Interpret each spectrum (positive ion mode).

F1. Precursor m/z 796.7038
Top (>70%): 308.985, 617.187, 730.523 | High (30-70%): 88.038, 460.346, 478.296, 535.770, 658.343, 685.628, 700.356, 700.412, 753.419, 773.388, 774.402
Unknown. The spectrum may be mixed. Observed at 10.5 min. Energy setting: 15.

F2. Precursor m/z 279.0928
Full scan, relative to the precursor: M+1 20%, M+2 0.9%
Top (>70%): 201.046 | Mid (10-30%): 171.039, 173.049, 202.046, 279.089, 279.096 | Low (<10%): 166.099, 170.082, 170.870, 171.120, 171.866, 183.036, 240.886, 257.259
C18H16OP+; most likely C18H15OP as [M+H]+. No structure assigned. A better scan would help confirm this. Estimated probability 0.93. Observed at 10.6 min. Energy setting: 15.
Structure candidates for C18H15OP [M+H]+, most likely first: 0.10 Triphenylphosphine oxide, O=P(c1ccccc1)(c1ccccc1)c1ccccc1 | 0.90 something else
Peak assignments: 201.046 C12H10OP+ | 279.089 precursor

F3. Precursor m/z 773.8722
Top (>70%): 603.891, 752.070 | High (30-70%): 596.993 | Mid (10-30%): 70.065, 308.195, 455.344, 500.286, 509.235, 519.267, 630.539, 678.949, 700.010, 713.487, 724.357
No annotation. The spectrum may be mixed. Observed at 10.6 min. Energy setting: 15.

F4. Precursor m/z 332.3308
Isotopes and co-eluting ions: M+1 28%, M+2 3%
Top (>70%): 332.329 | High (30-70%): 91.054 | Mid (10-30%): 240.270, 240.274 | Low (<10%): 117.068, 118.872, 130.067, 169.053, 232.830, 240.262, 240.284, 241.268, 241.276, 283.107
[M]+ of C23H42N; a weak lead is Benzyl-dimethyl-tetradecylammonium, CCCCCCCCCCCCCC[N+](C)(C)Cc1ccccc1 or something close to it. Observed at 10.6 min. Energy setting: 15.

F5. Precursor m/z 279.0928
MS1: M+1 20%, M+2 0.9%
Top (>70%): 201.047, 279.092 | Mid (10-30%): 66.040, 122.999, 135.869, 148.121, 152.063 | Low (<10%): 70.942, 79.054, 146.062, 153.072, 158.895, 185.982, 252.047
Tentatively Triphenylphosphine oxide, O=P(c1ccccc1)(c1ccccc1)c1ccccc1 (C18H15OP, [M+H]+). Estimated probability 0.62. Observed at 10.6 min. Energy setting: 15.
Structure candidates for C18H15OP [M+H]+, most likely first: 0.62 Triphenylphosphine oxide, O=P(c1ccccc1)(c1ccccc1)c1ccccc1 | 0.38 something else
Peak assignments: 122.999 C6H4OP+ | 201.047 C12H10OP+ | 279.092 precursor

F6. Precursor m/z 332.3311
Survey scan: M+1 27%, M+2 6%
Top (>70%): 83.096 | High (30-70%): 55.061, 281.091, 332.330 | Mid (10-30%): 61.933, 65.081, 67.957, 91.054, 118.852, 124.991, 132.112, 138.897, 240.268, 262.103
Tentative composition C23H42N+. Some main peaks are unassigned, so the spectrum may be mixed. Observed at 10.6 min. Energy setting: 15.

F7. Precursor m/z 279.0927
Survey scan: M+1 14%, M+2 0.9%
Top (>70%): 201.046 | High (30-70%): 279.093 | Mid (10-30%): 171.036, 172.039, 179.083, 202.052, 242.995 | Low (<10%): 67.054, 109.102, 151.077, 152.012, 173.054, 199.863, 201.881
Tentatively Triphenylphosphine oxide, O=P(c1ccccc1)(c1ccccc1)c1ccccc1 (C18H15OP, [M+H]+). Estimated probability 0.62. Observed at 10.5 min. Energy setting: 15.
Structure candidates for C18H15OP [M+H]+, most likely first: 0.62 Triphenylphosphine oxide, O=P(c1ccccc1)(c1ccccc1)c1ccccc1 | 0.38 something else
Peak assignments: 201.046 C12H10OP+ | 279.093 precursor

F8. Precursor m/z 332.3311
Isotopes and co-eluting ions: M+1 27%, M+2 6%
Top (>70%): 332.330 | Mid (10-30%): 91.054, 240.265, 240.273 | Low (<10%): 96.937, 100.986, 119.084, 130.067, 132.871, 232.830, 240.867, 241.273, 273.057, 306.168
[M]+ of C23H42N; a weak lead is Benzyl-dimethyl-tetradecylammonium, CCCCCCCCCCCCCC[N+](C)(C)Cc1ccccc1 or something close to it. Estimated probability 0.67. Observed at 10.7 min. Energy setting: 15.
Structure candidates, most likely first: 0.44 Benzyl-dimethyl-tetradecylammonium, CCCCCCCCCCCCCC[N+](C)(C)Cc1ccccc1 as [M]+ | 0.06 Piptamine(antibiotic), CCCCCCCCCCCCCCCN(C)Cc1ccccc1 as [M+H]+ | 0.05 N-benzylhexadecan-1-amine, CCCCCCCCCCCCCCCCNCc1ccccc1 as [M+H]+ | 0.45 something else
Peak assignments: 91.054 C7H7+ | 119.084 C9H11+ | 240.265 C16H34N+ | 332.330 precursor

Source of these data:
Mass spectrometer: Waters SYNAPT G2-S
